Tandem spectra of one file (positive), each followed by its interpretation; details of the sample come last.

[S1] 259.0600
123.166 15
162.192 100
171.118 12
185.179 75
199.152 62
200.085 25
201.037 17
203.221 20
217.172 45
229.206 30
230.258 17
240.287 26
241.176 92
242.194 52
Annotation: No formula scored well. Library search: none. Eluted at 78.7 min.

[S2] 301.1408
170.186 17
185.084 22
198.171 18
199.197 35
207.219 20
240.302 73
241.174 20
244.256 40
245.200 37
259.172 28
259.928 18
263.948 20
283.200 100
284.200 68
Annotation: No formula scored well. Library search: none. Eluted at 78.9 min.

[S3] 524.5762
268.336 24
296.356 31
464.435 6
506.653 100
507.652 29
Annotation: Best ion formula, uncertain: C35H74NO+. Eluted at 79.0 min.

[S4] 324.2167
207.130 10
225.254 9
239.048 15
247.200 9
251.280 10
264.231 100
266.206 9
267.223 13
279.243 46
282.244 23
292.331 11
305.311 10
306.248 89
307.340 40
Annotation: Best ion formula, uncertain: C18H30NO4+. Eluted at 79.4 min.

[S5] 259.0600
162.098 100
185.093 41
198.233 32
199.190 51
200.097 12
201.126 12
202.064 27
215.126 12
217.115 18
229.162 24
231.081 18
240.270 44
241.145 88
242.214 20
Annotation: No formula scored well. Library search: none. Eluted at 79.9 min.

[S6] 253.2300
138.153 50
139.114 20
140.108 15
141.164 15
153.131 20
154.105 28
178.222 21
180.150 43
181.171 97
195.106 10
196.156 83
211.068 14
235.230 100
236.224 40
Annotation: By mass alone: 140.108 C8H14NO+. No formula scored well. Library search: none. Eluted at 80.3 min.

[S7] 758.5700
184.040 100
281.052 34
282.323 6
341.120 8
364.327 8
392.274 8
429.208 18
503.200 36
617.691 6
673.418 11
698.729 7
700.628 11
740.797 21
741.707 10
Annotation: Best ion formula, uncertain: C42H81NO8P+. Eluted at 80.6 min.

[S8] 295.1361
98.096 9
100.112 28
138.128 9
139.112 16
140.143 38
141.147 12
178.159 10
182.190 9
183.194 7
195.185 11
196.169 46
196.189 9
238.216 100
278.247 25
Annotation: By mass alone: 100.112 C6H14N+, 98.096 C6H12N+. No formula scored well. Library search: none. Eluted at 81.6 min.

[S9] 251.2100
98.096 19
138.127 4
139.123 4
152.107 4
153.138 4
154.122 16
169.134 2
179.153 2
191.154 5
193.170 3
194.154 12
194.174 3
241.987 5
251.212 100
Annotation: Formula candidates: C15H27N2O+ 0.66. The first would be C15H26N2O as [M+H]+. If C15H27N2O+: peaks explained: 194.154 C12H20NO+, 193.170 C12H21N2+, 191.154 C12H19N2+, 179.153 C11H19N2+, 169.134 C9H17N2O+, 154.122 C9H16NO+, 153.138 C9H17N2+, 152.107 C9H14NO+, 139.123 C8H15N2+, 138.127 C9H16N+, 98.096 C6H12N+. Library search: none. Eluted at 81.7 min.

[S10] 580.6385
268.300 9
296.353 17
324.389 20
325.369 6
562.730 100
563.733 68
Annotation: Likely inorganic or metal-containing ion. Eluted at 82.3 min.

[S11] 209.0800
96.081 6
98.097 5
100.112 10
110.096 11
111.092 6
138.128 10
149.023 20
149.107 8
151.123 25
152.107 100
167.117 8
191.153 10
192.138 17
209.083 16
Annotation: Best ion formula, uncertain: C11H13O4+. A better scan would help confirm this. Eluted at 82.5 min.

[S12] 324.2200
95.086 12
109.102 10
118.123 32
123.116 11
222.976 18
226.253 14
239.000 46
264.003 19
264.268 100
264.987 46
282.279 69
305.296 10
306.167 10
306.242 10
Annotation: By mass alone: 123.116 C9H15+, 118.123 C6H16NO+, 109.102 C8H13+, 95.086 C7H11+. No formula scored well. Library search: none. Eluted at 82.6 min.

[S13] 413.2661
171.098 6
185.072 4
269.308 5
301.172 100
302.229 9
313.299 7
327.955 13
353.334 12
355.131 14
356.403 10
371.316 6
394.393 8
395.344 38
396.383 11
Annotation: Best ion formula, uncertain: C24H38NaO4+. Eluted at 82.9 min.

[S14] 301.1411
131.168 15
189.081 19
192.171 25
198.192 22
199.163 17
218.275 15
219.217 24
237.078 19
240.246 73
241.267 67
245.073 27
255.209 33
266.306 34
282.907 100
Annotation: Best ion formula, uncertain: C16H22NaO4+. This ion alone may not settle the call. Eluted at 83.0 min.

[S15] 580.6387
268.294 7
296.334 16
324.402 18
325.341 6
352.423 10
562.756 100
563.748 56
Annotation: Likely inorganic or metal-containing ion. Eluted at 83.3 min.

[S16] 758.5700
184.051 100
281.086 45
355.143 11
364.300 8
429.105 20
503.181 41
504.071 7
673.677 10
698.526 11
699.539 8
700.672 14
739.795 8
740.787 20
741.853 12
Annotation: Best ion formula, uncertain: C42H81NO8P+. Eluted at 83.6 min.

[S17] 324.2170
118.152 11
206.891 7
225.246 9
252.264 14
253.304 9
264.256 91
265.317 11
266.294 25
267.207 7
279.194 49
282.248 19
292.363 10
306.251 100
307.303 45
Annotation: Best ion formula, uncertain: C18H30NO4+. Much of the strong signal is not assigned to this ion. Eluted at 83.6 min.

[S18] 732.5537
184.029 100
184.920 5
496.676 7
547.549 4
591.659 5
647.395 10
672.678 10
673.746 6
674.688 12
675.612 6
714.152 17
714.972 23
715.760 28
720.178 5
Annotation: Best ion formula, uncertain: C40H79NO8P+. Eluted at 83.8 min.

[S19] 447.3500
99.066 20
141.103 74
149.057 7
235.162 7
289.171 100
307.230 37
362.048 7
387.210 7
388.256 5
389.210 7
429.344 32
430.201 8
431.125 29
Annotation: By mass alone: 141.103 C7H13N2O+, 99.066 C3H7N4+. No formula scored well. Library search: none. Eluted at 84.2 min.

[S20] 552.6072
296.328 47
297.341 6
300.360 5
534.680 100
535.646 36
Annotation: Best ion formula, uncertain: C37H78NO+. Eluted at 84.4 min.

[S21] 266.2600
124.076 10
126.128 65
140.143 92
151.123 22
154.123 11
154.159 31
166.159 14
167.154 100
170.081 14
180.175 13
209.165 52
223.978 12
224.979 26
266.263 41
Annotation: By mass alone: 167.154 C10H19N2+, 166.159 C11H20N+, 154.159 C10H20N+, 151.123 C9H15N2+, 140.143 C9H18N+, 126.128 C8H16N+. No formula scored well. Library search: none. Eluted at 84.8 min.

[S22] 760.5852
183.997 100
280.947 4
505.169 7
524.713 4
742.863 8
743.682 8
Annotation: Ion formula C42H83NO8P+; adduct and structure open. A better scan would help confirm this. Much of the strong signal is not assigned to this ion. Eluted at 85.6 min.

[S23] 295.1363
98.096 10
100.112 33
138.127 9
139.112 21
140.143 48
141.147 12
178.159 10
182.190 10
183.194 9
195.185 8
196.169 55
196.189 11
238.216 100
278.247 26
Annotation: By mass alone: 100.112 C6H14N+, 98.096 C6H12N+. No formula scored well. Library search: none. Eluted at 85.6 min.

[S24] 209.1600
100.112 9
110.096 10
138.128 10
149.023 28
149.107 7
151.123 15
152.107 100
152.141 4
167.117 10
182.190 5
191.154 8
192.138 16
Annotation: No formula scored well. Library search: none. Eluted at 85.7 min.

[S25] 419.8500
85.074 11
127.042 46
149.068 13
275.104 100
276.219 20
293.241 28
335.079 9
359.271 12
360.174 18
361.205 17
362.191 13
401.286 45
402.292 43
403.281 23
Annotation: Likely inorganic or metal-containing ion. A better scan would help confirm this. Eluted at 85.7 min.

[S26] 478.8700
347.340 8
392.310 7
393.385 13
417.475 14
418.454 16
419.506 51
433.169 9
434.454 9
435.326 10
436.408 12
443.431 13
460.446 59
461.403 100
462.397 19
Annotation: Likely inorganic or metal-containing ion. A better scan would help confirm this. Eluted at 85.7 min.

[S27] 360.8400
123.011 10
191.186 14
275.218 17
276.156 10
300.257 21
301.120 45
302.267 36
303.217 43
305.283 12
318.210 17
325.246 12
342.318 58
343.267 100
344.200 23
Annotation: Likely inorganic or metal-containing ion. A better scan would help confirm this. Eluted at 85.8 min.

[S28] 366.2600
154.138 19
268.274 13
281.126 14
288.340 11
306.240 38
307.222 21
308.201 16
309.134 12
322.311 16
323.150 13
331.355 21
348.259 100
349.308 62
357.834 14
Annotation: Mass differences fit C2H4O2 to 306.240. No formula scored well. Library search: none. Eluted at 86.3 min.

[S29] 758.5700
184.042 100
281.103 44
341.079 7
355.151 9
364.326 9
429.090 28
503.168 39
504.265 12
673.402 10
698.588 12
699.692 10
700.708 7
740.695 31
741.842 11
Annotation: Best ion formula, uncertain: C42H81NO8P+. Eluted at 86.9 min.

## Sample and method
Species: Homo sapiens
Mass spectrometer: LTQ Orbitrap Velos
Sample: time: 36 h; treatment: mock infection; material: primary human airway epithelial cells; method: lipidomics LC-MS/MS positive mode, HSS T3 column, LTQ Orbitrap Velos
Data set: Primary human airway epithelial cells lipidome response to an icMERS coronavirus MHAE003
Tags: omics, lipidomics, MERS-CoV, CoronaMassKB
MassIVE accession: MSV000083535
